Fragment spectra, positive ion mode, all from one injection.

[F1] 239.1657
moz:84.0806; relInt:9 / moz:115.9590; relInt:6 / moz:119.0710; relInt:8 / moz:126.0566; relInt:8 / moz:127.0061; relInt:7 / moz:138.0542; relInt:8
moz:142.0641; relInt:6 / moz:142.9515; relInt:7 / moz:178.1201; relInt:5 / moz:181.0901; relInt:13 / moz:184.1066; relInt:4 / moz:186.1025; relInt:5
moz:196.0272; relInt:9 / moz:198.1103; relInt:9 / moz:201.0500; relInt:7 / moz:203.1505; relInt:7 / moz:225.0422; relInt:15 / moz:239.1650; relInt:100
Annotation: Small ions: 119.0710 C5H11O3+. Formula: undetermined. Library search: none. RT 4.6 min.

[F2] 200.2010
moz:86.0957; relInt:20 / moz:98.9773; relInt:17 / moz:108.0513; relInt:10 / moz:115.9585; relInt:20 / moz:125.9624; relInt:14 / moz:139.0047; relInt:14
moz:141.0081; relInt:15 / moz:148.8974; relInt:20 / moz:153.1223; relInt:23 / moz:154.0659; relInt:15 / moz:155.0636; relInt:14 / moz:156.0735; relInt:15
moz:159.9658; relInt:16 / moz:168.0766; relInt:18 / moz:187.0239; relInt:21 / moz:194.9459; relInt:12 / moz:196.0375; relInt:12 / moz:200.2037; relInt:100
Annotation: Small ions: 86.0957 C5H12N+. Commonly read as 86.0957 (leucine or isoleucine immonium), though other structures fit. Formula: undetermined. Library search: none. RT 4.6 min.

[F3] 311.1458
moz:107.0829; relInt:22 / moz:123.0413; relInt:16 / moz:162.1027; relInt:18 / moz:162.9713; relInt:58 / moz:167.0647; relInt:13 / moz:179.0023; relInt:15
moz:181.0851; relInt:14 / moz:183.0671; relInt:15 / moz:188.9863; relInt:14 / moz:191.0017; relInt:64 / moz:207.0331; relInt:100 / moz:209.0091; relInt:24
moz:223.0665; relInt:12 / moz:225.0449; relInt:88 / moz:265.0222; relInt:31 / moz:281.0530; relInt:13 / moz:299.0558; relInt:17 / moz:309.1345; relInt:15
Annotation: Reads as siloxane background ion. This scan alone may not settle the call. Confidence 0.92. RT 4.6 min.

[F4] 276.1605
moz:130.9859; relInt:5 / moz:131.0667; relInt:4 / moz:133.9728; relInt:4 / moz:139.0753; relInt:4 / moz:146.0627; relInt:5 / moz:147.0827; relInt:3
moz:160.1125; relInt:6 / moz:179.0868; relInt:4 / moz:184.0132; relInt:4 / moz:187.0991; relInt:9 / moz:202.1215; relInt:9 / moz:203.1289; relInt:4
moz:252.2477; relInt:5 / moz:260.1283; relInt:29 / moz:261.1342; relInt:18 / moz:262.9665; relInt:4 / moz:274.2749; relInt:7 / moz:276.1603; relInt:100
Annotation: Fragments: 260.1283 C15H18NO3+, 179.0868 C14H11+, 160.1125 C11H14N+, 139.0753 C8H11O2+. Best ion formula, uncertain: C16H22NO3+. RT 4.7 min.

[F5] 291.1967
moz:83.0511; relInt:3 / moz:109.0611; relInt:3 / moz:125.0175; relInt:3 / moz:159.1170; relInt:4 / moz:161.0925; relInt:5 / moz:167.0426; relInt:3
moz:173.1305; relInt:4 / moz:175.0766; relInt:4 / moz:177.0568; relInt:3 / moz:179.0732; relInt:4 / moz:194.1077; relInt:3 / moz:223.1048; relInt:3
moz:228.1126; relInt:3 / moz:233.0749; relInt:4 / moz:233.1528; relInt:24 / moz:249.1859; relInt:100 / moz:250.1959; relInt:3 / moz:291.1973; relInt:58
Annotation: Losses from the precursor: C2H2O to 249.1859. Best ion formula, uncertain: C18H27O3+. Confidence 0.85. RT 4.7 min.
Structure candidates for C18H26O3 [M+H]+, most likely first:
- 23% Inocoterone acetate, CCC1=C2CCC3(C)C(OC(C)=O)CCC3C2CCC1=O
- 5% COc1cc(C)c(OC(C)=O)c2c1C(C)CCC2C(C)C
- 3% CCCC1=C2CCC3C(OC(C)=O)CCC3C2CCC1=O
- 69% something else

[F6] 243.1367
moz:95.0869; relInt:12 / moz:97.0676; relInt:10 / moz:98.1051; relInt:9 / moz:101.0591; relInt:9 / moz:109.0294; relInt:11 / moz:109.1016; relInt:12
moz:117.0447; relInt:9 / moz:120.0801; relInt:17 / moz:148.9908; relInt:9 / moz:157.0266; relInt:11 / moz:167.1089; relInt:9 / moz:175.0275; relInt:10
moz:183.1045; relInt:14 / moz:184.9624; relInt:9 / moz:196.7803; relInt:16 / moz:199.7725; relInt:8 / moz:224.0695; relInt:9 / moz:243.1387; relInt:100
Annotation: Small ions: 109.1016 C8H13+, 109.0294 C6H5O2+. Formula: undetermined. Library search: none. RT 4.8 min.

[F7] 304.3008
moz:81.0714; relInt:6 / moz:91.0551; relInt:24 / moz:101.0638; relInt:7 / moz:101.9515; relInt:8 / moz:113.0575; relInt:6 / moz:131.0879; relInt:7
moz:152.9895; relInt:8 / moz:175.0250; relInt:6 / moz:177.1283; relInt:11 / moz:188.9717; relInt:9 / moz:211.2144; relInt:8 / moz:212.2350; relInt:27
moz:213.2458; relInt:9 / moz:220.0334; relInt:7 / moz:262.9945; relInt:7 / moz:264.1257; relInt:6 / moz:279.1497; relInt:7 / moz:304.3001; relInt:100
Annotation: Best ion formula, uncertain: C21H38N+. RT 4.8 min.

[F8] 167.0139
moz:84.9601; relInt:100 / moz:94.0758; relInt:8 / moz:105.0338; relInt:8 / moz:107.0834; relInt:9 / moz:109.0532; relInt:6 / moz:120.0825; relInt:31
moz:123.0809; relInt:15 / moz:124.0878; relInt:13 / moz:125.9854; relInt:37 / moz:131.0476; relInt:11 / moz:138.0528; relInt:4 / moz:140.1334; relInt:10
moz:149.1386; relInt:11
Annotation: Best ion formula, uncertain: C5H9Cl2N2+. Another ion of the same compound would help confirm this. Some main peaks are unassigned, so the spectrum may be mixed. RT 4.8 min.

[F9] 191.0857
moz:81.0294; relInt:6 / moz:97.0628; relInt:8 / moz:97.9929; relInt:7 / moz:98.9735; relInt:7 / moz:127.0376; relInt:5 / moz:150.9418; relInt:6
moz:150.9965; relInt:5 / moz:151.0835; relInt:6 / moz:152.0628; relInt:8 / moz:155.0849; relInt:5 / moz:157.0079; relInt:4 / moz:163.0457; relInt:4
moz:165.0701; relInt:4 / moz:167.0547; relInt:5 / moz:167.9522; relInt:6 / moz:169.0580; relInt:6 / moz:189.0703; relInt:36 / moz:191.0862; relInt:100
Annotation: Best ion formula, uncertain: C15H11+. RT 4.8 min.

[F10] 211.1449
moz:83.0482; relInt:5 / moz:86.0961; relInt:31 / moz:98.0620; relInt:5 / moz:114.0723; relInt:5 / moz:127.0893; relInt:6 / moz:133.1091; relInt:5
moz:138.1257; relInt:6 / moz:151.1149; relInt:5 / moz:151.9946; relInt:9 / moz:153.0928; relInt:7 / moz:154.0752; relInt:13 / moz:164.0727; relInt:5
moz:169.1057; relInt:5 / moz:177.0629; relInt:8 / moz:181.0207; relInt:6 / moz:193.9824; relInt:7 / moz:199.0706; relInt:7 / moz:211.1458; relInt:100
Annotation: Best ion formula, uncertain: C11H19N2O2+. RT 4.9 min.

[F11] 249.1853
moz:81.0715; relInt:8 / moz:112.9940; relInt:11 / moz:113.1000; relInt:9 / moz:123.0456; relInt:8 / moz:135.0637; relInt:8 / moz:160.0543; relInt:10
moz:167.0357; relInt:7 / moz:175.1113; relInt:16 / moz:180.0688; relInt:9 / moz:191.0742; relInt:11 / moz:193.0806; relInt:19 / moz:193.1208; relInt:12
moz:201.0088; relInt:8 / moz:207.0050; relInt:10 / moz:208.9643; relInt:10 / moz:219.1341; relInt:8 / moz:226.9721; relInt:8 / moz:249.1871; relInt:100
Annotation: Best ion formula, uncertain: C16H25O2+. This scan alone may not settle the call. RT 5.0 min.

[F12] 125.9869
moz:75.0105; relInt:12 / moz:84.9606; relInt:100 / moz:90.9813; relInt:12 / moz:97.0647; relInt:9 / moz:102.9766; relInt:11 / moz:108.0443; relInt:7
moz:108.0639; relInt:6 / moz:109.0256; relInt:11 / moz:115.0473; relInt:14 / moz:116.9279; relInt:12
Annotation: Reads as inorganic or metal-containing ion. This scan alone may not settle the call. Confidence 0.73. RT 5.0 min.

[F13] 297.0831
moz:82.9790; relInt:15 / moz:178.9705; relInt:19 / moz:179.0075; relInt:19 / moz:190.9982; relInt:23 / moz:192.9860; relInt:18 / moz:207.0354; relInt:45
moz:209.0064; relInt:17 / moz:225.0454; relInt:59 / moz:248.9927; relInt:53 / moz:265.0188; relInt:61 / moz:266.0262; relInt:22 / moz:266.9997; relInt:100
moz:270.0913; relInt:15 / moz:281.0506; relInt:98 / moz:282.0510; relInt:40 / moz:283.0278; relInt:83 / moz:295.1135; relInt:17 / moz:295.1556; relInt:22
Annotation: Reads as siloxane background ion. This scan alone may not settle the call. Confidence 0.93. RT 5.0 min.

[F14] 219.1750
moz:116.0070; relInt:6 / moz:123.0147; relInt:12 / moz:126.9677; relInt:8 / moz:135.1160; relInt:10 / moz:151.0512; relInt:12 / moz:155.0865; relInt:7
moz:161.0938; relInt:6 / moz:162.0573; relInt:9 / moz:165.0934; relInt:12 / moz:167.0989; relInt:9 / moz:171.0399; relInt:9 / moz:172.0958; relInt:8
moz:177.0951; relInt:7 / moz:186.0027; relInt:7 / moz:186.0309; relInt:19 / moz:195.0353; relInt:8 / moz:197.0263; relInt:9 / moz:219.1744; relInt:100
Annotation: Best ion formula, uncertain: C15H23O+. This scan alone may not settle the call. RT 5.2 min.

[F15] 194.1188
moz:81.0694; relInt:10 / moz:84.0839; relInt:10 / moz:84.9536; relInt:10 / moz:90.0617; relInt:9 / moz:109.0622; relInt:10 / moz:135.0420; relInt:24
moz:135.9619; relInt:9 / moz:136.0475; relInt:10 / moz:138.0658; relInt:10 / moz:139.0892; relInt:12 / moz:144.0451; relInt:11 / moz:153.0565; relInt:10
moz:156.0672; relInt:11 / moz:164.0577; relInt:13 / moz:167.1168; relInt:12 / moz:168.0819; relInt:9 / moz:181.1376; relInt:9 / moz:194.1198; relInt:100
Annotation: Small ions: 81.0694 C6H9+. Formula: undetermined. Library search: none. RT 5.2 min.

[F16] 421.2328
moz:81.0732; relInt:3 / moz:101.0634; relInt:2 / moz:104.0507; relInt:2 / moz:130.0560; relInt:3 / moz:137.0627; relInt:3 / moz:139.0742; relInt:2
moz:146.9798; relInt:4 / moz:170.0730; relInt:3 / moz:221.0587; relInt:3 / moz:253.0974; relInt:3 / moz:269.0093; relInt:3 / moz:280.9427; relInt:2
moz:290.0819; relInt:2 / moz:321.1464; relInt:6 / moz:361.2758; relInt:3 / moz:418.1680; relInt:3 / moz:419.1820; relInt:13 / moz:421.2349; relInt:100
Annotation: Best ion formula, uncertain: C18H39NaO7P+. RT 5.2 min.

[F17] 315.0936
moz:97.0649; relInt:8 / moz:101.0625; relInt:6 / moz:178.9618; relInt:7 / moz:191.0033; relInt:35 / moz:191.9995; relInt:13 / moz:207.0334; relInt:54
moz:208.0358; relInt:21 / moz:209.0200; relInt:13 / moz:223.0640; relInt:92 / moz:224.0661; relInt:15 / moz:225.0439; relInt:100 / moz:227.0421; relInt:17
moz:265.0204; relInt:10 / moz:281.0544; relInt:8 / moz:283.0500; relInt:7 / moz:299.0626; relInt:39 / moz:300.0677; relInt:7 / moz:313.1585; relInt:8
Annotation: Reads as siloxane background ion. This scan alone may not settle the call. Confidence 0.93. RT 5.2 min.

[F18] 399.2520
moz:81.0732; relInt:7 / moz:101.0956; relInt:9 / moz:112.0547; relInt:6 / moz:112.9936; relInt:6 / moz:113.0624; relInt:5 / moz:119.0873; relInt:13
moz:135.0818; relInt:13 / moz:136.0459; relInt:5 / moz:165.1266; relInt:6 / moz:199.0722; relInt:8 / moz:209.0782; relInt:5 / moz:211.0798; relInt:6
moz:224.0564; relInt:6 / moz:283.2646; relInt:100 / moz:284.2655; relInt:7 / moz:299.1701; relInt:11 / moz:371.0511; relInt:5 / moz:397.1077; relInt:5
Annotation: Best ion formula, uncertain: C18H40O7P+. This scan alone may not settle the call. Some main peaks are unassigned, so the spectrum may be mixed. RT 5.2 min.

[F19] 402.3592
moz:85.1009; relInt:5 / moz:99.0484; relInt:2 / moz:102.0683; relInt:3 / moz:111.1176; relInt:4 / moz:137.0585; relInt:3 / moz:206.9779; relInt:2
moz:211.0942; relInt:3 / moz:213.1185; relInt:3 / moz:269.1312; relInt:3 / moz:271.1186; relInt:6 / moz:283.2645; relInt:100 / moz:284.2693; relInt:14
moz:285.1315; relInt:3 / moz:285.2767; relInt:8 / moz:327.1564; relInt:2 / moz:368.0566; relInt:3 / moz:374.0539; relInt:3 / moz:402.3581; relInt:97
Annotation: Assigned ions: 283.2645 C18H35O2+, 85.1009 C6H13+. Best ion formula, uncertain: C23H48NO4+. Confidence 0.64. RT 5.2 min.

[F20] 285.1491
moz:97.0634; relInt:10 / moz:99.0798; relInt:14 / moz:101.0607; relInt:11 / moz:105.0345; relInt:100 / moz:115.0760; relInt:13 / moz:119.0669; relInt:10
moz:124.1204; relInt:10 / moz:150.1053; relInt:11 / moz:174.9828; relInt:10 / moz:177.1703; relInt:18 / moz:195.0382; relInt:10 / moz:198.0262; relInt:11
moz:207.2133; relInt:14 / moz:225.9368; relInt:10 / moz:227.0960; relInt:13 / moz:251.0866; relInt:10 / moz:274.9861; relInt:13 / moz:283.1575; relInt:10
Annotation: Main product ions: 115.0760 C6H11O2+, 105.0345 C7H5O+, 101.0607 C5H9O2+, 99.0798 C6H11O+. Best ion formula, uncertain: C18H21O3+. Confidence 0.84. RT 5.2 min.

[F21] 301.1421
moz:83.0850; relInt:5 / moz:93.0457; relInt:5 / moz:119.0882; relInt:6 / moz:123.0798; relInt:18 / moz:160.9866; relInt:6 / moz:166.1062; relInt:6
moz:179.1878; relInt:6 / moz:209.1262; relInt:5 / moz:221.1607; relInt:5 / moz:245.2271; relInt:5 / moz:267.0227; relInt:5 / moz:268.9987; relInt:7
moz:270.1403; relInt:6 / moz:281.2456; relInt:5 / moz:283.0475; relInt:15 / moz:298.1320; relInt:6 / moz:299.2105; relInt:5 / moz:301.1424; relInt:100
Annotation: Peaks explained: 123.0798 C8H11O+, 83.0850 C6H11+. Best ion formula, uncertain: C16H22NaO4+. RT 5.3 min.

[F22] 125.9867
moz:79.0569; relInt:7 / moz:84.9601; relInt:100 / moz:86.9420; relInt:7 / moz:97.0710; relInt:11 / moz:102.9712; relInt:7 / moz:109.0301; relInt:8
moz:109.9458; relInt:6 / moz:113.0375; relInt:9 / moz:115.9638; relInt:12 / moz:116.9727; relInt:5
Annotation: Reads as inorganic or metal-containing ion. This scan alone may not settle the call. Confidence 0.62. RT 5.4 min.

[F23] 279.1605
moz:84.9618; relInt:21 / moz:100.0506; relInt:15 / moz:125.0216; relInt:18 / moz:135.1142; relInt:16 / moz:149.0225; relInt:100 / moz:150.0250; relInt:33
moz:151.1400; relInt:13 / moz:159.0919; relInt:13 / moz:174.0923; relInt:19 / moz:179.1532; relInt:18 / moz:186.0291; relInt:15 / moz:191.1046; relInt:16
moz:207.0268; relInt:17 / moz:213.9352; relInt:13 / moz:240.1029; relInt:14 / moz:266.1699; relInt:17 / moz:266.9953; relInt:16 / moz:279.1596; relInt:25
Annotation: Ion formula C16H23O4+; adduct and structure open. This scan alone may not settle the call. Some main peaks are unassigned, so the spectrum may be mixed. RT 5.4 min.

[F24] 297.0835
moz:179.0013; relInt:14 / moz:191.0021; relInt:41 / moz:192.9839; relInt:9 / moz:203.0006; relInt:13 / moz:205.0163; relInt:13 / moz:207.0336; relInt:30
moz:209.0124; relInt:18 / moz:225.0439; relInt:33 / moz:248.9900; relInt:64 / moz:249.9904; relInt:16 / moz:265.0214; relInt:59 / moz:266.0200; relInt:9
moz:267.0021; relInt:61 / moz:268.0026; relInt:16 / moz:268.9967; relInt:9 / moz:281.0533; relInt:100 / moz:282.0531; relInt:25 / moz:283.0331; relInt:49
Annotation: Reads as siloxane background ion. This scan alone may not settle the call. Confidence 0.93. RT 5.4 min.

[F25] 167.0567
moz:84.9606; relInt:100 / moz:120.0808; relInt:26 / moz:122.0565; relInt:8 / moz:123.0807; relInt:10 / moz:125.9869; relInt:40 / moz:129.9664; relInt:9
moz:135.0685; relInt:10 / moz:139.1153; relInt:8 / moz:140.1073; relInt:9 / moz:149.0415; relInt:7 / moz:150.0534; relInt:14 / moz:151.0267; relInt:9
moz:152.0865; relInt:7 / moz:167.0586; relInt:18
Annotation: Reads as siloxane background ion. This scan alone may not settle the call. Confidence 0.93. RT 5.4 min.

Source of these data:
Species: Eggerthella lenta
Instrument: maXis
Preparation in this study: Anaerobic culture 72 h at 37 C in ISP2 with 1% arginine; untargeted LC-MS on a maXis QTOF.
Study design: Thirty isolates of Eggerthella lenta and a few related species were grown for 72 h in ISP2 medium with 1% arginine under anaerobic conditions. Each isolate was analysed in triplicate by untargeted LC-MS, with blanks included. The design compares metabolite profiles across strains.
Setting: anaerobic, 37 C
Strain: AB12n2
Method: maXis
Medium: ISP2 with 1% arginine
Time: 72 h
Data set: UCSF E lenta cultures of 30 isolates
